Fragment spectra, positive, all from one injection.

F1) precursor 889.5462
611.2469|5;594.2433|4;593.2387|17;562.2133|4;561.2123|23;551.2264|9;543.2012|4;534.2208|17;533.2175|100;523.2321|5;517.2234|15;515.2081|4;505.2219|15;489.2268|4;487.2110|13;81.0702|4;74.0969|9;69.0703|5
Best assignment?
Low-mass fragments fit 74.0969 C4H12N+, 69.0703 C5H9+. It comes off at 10.9 min.

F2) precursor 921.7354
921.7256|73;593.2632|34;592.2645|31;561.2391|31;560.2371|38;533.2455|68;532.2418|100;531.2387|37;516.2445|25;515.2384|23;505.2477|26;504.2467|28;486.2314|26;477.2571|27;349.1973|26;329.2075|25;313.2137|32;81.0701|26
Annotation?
Low-mass fragments fit 81.0701 C6H9+. It comes off at 10.8 min.

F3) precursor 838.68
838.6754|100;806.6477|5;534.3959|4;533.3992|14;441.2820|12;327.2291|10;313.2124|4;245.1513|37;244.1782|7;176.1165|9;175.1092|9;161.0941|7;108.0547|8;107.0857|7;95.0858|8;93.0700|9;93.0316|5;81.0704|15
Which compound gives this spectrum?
Low-mass fragments fit 107.0857 C8H11+, 95.0858 C7H11+, 93.0700 C7H9+, 81.0704 C6H9+. It comes off at 10.6 min.

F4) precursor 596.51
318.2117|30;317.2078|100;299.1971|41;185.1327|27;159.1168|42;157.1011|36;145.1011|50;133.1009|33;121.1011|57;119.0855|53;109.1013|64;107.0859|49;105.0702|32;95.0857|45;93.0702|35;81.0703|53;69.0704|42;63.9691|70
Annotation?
Low-mass fragments fit 159.1168 C12H15+, 157.1011 C12H13+, 145.1011 C11H13+, 133.1009 C10H13+, 119.0855 C9H11+, 109.1013 C8H13+, 107.0859 C8H11+, 105.0702 C8H9+, 95.0857 C7H11+, 93.0702 C7H9+, 81.0703 C6H9+, 69.0704 C5H9+. It comes off at 10.6 min.

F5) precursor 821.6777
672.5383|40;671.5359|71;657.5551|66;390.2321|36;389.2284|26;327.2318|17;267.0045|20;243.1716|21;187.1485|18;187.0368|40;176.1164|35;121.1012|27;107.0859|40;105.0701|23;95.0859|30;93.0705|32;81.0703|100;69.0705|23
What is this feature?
Low-mass fragments fit 107.0859 C8H11+, 105.0701 C8H9+, 95.0859 C7H11+, 93.0705 C7H9+, 81.0703 C6H9+, 69.0705 C5H9+. It comes off at 10.8 min.

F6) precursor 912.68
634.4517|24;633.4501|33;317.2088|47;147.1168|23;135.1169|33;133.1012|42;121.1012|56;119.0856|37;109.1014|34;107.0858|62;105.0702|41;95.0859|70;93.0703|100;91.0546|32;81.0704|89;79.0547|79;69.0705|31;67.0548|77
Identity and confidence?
Low-mass fragments fit 147.1168 C11H15+, 135.1169 C10H15+, 133.1012 C10H13+, 119.0856 C9H11+, 109.1014 C8H13+, 107.0858 C8H11+, 105.0702 C8H9+, 95.0859 C7H11+, 93.0703 C7H9+, 91.0546 C7H7+, 81.0704 C6H9+, 79.0547 C6H7+, 67.0548 C5H7+. Possible markers: 91.0546 (benzyl or tropylium). It comes off at 10.9 min.

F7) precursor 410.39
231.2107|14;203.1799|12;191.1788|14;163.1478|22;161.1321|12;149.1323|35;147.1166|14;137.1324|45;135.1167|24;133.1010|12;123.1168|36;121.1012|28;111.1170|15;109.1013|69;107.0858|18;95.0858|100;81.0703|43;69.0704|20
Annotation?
Low-mass fragments fit 163.1478 C12H19+, 149.1323 C11H17+, 147.1166 C11H15+, 137.1324 C10H17+, 135.1167 C10H15+, 133.1010 C10H13+, 123.1168 C9H15+, 111.1170 C8H15+, 109.1013 C8H13+, 107.0858 C8H11+, 95.0858 C7H11+, 81.0703 C6H9+, 69.0704 C5H9+. It comes off at 10.8 min.

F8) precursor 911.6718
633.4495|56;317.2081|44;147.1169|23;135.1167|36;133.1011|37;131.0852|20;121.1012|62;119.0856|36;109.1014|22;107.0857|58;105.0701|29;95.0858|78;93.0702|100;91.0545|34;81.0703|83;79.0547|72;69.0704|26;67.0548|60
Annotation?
Low-mass fragments fit 147.1169 C11H15+, 135.1167 C10H15+, 133.1011 C10H13+, 131.0852 C10H11+, 119.0856 C9H11+, 109.1014 C8H13+, 107.0857 C8H11+, 105.0701 C8H9+, 95.0858 C7H11+, 93.0702 C7H9+, 91.0545 C7H7+, 81.0703 C6H9+, 79.0547 C6H7+, 69.0704 C5H9+, 67.0548 C5H7+. Possible markers: 91.0545 (benzyl or tropylium). It comes off at 10.9 min.

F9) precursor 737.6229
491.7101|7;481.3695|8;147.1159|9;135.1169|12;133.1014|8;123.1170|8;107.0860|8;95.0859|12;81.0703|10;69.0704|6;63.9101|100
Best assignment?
Low-mass fragments fit 135.1169 C10H15+, 133.1014 C10H13+, 123.1170 C9H15+, 107.0860 C8H11+, 95.0859 C7H11+, 81.0703 C6H9+, 69.0704 C5H9+. It comes off at 10.9 min.

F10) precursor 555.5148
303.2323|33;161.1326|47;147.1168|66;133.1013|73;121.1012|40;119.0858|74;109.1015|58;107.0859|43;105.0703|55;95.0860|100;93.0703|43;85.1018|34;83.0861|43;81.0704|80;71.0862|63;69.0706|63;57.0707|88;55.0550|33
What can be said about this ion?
Low-mass fragments fit 161.1326 C12H17+, 147.1168 C11H15+, 133.1013 C10H13+, 119.0858 C9H11+, 109.1015 C8H13+, 107.0859 C8H11+, 105.0703 C8H9+, 95.0860 C7H11+, 93.0703 C7H9+, 85.1018 C6H13+, 83.0861 C6H11+, 81.0704 C6H9+. It comes off at 10.6 min.

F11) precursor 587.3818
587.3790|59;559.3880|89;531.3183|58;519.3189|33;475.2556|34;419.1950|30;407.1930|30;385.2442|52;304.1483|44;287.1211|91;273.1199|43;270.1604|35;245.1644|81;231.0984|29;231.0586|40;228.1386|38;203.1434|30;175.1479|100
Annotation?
Unassigned. It comes off at 10.9 min.

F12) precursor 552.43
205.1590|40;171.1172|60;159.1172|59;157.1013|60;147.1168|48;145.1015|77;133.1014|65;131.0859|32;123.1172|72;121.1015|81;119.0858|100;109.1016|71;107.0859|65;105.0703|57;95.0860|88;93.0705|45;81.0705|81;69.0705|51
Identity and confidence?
Low-mass fragments fit 171.1172 C13H15+, 159.1172 C12H15+, 157.1013 C12H13+, 147.1168 C11H15+, 145.1015 C11H13+, 133.1014 C10H13+, 131.0859 C10H11+, 123.1172 C9H15+, 119.0858 C9H11+, 109.1016 C8H13+, 107.0859 C8H11+, 105.0703 C8H9+, 95.0860 C7H11+, 93.0705 C7H9+, 81.0705 C6H9+. It comes off at 10.6 min.

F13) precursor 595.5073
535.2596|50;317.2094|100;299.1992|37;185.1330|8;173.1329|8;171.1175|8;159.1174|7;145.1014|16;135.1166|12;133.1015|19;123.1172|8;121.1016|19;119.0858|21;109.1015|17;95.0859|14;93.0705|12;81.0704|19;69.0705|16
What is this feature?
Low-mass fragments fit 173.1329 C13H17+, 171.1175 C13H15+, 159.1174 C12H15+, 145.1014 C11H13+, 135.1166 C10H15+, 133.1015 C10H13+, 123.1172 C9H15+, 119.0858 C9H11+, 109.1015 C8H13+, 95.0859 C7H11+, 93.0705 C7H9+, 81.0704 C6H9+, 69.0705 C5H9+. It comes off at 10.7 min.

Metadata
Organism: Euphorbiaceae
Instrument: Q-Exactive Plus
Preparation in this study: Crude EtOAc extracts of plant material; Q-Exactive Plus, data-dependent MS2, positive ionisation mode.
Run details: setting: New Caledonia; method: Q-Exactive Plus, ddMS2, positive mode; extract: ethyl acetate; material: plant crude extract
Project: New Caledonian Euphorbiaceae part1
